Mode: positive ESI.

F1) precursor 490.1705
105.033/409 C7H5O+; 175.038/80 C10H7O3+; 177.055/289 C10H9O3+; 207.064/140 C11H11O4+; 224.107/1000 C15H14NO+; 225.110/233; 227.068/74; 229.085/132 C14H13O3+; 242.118/368 C15H16NO2+; 243.102/90; 243.117/71 C19H15+; 245.081/120 C14H13O4+; 259.096/484 C15H15O4+; 260.099/124
Annotation: Ion formula probably C24H28NO10+. Confidence 0.65. RT = 184 s.
Possible structures for C24H27NO10 [M+H]+ (probability): O=C(O)CC(=O)OCC1OC(OC(CNC(=O)c2ccccc2)c2ccccc2)C(O)C(O)C1O (in silico) (20%) | other (80%)

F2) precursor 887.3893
137.059/83 C8H9O2+; 147.045/45 C9H7O2+; 175.040/84; 177.055/48 C10H9O3+; 207.067/218; 208.066/54; 351.141/41 C16H24NaO7+; 369.104/41; 369.151/444 C16H26NaO8+; 370.158/52; 455.191/1000 C22H31O10+; 456.194/258; 457.198/71; 885.312/44
Annotation: Ion formula probably C40H64NaO20+. Confidence 0.57. RT = 187 s

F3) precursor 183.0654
77.038/18 C6H5+ phenyl; 104.057/15; 119.029/16; 119.051/20; 121.095/16; 123.043/45; 137.060/165 C8H9O2+ (CH2O2 lost); 138.062/82; 141.962/20; 150.029/44; 153.018/21 C7H5O4+ (C2H6 lost); 165.055/324 C9H9O3+ (H2O lost); 166.055/37; 183.066/1000 precursor
Annotation: Likely COc1cc(O)cc(O)c1C(C)=O (C9H10O4, [M+H]+). Class: Organooxygen compounds. A better scan would help confirm this. Confidence 0.73. RT = 199 s.
Possible structures for C9H10O4 [M+H]+ (probability): COc1cc(O)cc(O)c1C(C)=O (73%) | COc1cc(O)cc(C(C)=O)c1O (4%) | other (23%)

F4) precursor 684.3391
120.081/320 C8H10N+; 146.059/304 C9H8NO+; 167.071/112 C9H11O3+; 177.053/163 C8H7N3O2+•; 183.149/471 C10H19N2O+; 207.066/513; 219.064/193 C10H9N3O3+•; 233.115/115 C12H15N3O2+•; 249.110/144 C12H15N3O3+•; 275.132/171; 356.199/117; 474.204/220; 603.174/110; 684.337/1000 precursor
Annotation: Ion formula probably C38H46N5O7+. Confidence 0.59. RT = 204 s

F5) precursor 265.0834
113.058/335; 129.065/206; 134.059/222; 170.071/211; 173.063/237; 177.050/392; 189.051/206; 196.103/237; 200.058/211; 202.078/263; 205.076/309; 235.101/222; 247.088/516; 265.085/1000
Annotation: Ion formula C15H14NaO3+; adduct and structure open. Another ion of the same compound would help confirm this. Much of the strong signal is not assigned to this ion. RT = 228 s

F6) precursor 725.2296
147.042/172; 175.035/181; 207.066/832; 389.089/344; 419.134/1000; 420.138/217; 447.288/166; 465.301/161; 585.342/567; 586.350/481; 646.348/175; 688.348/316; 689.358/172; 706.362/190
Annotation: Ion formula probably C33H41O18+. RT = 246 s

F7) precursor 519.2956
131.082/99; 175.043/96; 217.118/94; 229.081/149; 259.096/1000 C15H15O4+; 265.083/180; 281.073/132; 355.225/228 C23H31O3+; 357.161/96; 357.240/216; 399.255/210; 459.274/509 C27H39O6+ (C2H4O2 lost); 460.282/163 C27H40O6+•; 516.162/131
Annotation: Ion formula probably C29H43O8+. A better scan would help confirm this. Confidence 0.85. RT = 252 s

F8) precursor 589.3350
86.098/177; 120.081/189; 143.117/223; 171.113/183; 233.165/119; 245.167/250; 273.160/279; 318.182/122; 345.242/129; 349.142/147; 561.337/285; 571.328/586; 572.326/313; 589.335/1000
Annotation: C29H45N6O7+; most likely C29H44N6O7 as [M+H]+. No structure assigned. RT = 271 s

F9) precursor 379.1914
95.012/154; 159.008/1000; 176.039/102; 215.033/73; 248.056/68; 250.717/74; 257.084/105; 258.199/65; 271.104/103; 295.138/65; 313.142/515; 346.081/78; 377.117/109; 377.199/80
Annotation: Unknown. RT = 283 s

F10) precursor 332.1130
213.040/31; 230.045/59 C12H8NO4+; 241.040/37; 256.061/28; 258.040/26; 259.048/84; 269.034/24; 274.076/36; 287.040/42; 302.066/1000 C15H12NO6+ (C2H6 lost); 303.070/112; 304.074/24; 317.090/219 C16H15NO6+•; 332.114/852 precursor
Annotation: [M+H]+ of C17H17NO6; a weak lead is Citibrasine, COc1c(OC)c(OC)c2c(c1O)c(=O)c1cccc(O)c1n2C or something close to it. Class: Quinolines and derivatives. Confidence 0.51. RT = 306 s.
Possible structures for C17H17NO6 [M+H]+ (probability): Citibrasine, COc1c(OC)c(OC)c2c(c1O)c(=O)c1cccc(O)c1n2C (19%) | other (81%)

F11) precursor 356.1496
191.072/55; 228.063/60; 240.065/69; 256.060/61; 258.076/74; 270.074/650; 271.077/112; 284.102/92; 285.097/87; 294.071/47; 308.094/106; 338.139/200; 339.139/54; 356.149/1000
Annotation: C20H22NO5+; most likely C20H21NO5 as [M+H]+. No structure assigned. RT = 311 s

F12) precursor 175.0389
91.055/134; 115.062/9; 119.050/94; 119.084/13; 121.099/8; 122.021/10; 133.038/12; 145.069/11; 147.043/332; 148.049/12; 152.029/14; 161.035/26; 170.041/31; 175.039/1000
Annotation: Ion formula C10H7O3+; adduct and structure open. A better scan would help confirm this. RT = 326 s

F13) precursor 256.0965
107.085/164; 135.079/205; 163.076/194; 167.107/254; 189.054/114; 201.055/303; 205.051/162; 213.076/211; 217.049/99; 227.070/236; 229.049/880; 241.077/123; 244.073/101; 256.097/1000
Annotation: Ion formula C15H14NO3+; adduct and structure open. A better scan would help confirm this. RT = 333 s

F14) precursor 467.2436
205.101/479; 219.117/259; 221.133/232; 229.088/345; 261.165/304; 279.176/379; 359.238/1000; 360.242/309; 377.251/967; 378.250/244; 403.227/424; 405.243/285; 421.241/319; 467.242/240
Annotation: Ion formula probably C28H35O6+. RT = 337 s

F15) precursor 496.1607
202.086/31 C12H12NO2+; 215.058/85 C12H9NO3+•; 216.061/23; 230.080/34; 243.052/53; 258.076/743 C14H12NO4+; 259.080/118; 265.083/104; 267.103/79 C20H13N+•; 286.071/742 C15H12NO5+; 287.076/144; 288.085/43; 478.153/27; 496.162/1000 precursor
Annotation: C26H26NO9+; most likely C26H25NO9 as [M+H]+. No structure assigned. Confidence 0.75. RT = 338 s.
Possible structures for C26H25NO9 [M+H]+ (probability): COc1cc(O)c2c(=O)c3ccc4c(c3n(C)c2c1)OC(CO)C(c1cc(OC)c(O)c(OC)c1)O4 (in silico) (14%) | other (86%)

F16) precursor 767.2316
248.094/72; 259.095/108 C13H16NaO4+; 281.078/173 C15H14NaO4+; 310.109/90; 323.151/94; 365.071/141 C13H17O12+; 366.068/54; 380.086/91; 395.110/1000 C20H20NaO7+; 396.112/244; 397.109/180 C16H22NaO10+; 437.193/107 C24H30NaO6+; 441.112/130 C30H17O4+; 467.177/85
Annotation: Ion formula probably C40H40NaO14+. Confidence 0.83. RT = 341 s

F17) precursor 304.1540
135.081/58 C9H11O+; 175.062/80; 188.070/78 C11H10NO2+; 204.066/73 C11H10NO3+; 216.065/65 C12H10NO3+ (C5H12O lost); 217.072/140; 242.148/79; 248.091/1000 C13H14NO4+ (C4H8 lost); 249.096/144; 281.073/82; 287.076/57; 290.079/139; 302.101/98; 304.154/393 precursor
Annotation: C17H22NO4+; most likely C17H21NO4 as [M+H]+. No structure assigned. Class: Quinolines and derivatives. Confidence 0.83. RT = 342 s.
Possible structures for C17H21NO4 [M+H]+ (probability): Preskimmianine, COc1ccc2c(OC)c(CC=C(C)C)c(=O)[nH]c2c1OC (30%) | COc1c(CC=C(C)C)c(=O)n(C)c2c(OC)c(O)ccc12 (in silico) (3%) | other (67%)

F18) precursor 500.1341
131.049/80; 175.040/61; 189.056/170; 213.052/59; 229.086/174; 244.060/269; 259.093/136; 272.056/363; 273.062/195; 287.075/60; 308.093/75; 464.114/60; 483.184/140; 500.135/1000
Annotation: Mass differences fit 2 H2O to 464.114. RT = 354 s

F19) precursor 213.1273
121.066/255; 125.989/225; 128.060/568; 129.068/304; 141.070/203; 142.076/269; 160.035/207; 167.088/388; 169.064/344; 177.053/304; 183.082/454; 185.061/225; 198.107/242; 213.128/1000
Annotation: Ion formula probably C15H17O+. Much of the strong signal is not assigned to this ion. RT = 360 s

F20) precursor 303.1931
81.031/1000 C3H6NaO+; 83.011/130 C2H4NaO2+; 107.085/161 C8H11+; 135.081/139 C9H11O+; 243.173/988 C15H24NaO+ (C2H4O2 lost); 244.177/127; 258.077/164; 259.098/264; 261.184/197 C17H25O2+ (H3NaO lost); 272.074/191; 281.077/522; 287.076/195; 290.081/546; 303.196/427 precursor
Annotation: Ion formula probably C17H28NaO3+. A better scan would help confirm this. Confidence 0.80. RT = 366 s

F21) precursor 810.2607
277.135/94; 310.107/405 C18H16NO4+; 311.112/206 C15H19O7+; 338.103/564; 358.166/251; 358.669/115; 437.185/136 C28H25N2O3+; 696.349/135; 696.850/117; 706.208/188; 707.220/90 C34H35N4O13+; 724.229/292; 725.235/90; 810.258/1000 precursor
Annotation: Ion formula probably C41H40N5O13+. Another ion of the same compound would help confirm this. Confidence 0.66. RT = 370 s

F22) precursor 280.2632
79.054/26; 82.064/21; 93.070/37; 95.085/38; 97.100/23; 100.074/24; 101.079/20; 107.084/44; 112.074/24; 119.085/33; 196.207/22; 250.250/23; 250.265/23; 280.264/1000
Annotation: Ion formula probably C18H34NO+. RT = 372 s

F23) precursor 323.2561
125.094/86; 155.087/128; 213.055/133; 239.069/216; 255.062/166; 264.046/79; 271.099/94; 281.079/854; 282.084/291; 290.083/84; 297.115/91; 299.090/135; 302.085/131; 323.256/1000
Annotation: Not annotated. RT = 387 s

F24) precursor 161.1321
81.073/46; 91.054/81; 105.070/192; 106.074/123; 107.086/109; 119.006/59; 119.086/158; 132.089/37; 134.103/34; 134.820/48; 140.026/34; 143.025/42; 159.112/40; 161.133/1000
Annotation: Ion formula C12H17+; adduct and structure open. A better scan would help confirm this. RT = 389 s

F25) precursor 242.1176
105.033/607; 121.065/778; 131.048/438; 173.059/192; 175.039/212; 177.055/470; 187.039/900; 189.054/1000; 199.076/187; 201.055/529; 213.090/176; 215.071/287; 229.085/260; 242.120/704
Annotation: Small ions: 121.065 C8H9O+. RT = 393 s

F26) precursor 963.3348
251.068/56 C14H12NaO3+; 265.083/130 C15H14NaO3+; 493.163/1000; 494.166/287; 495.170/48
Annotation: C58H52NaO12+; most likely C29H26O6 as [2M+Na]+. No structure assigned. Another ion of the same compound would help confirm this. Confidence 0.75. RT = 401 s

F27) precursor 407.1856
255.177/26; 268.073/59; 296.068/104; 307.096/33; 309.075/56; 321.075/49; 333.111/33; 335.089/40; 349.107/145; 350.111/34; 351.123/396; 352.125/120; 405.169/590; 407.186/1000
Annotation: C25H27O5+; most likely C25H26O5 as [M+H]+. No structure assigned. RT = 405 s

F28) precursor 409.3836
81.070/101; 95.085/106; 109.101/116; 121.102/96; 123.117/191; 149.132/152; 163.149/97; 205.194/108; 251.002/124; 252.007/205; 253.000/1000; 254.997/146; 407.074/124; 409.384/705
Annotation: Ion formula C30H49+; adduct and structure open. A better scan would help confirm this. RT = 412 s

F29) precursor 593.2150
281.078/675 C15H14NaO4+; 282.085/174; 297.106/92; 299.089/113 C15H16NaO5+; 308.090/121; 335.128/1000 C21H19O4+; 336.126/242; 339.216/185; 349.141/187 C20H22NaO4+; 353.138/333 C21H21O5+; 365.140/154; 370.133/117 C26H19NaO+•; 415.229/117; 591.366/111
Annotation: C34H34NaO8+; most likely C34H34O8 as [M+Na]+. No structure assigned. A better scan would help confirm this. Confidence 0.86. RT = 421 s

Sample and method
Sample origin: Citrus sinensis
MS platform: maXis 4G
Preparation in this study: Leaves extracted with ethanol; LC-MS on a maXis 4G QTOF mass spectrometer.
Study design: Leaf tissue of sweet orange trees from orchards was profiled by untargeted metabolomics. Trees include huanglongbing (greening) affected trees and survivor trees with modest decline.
Extract: ethanol
Method: maXis 4G LC-MS
Material: leaf
Project: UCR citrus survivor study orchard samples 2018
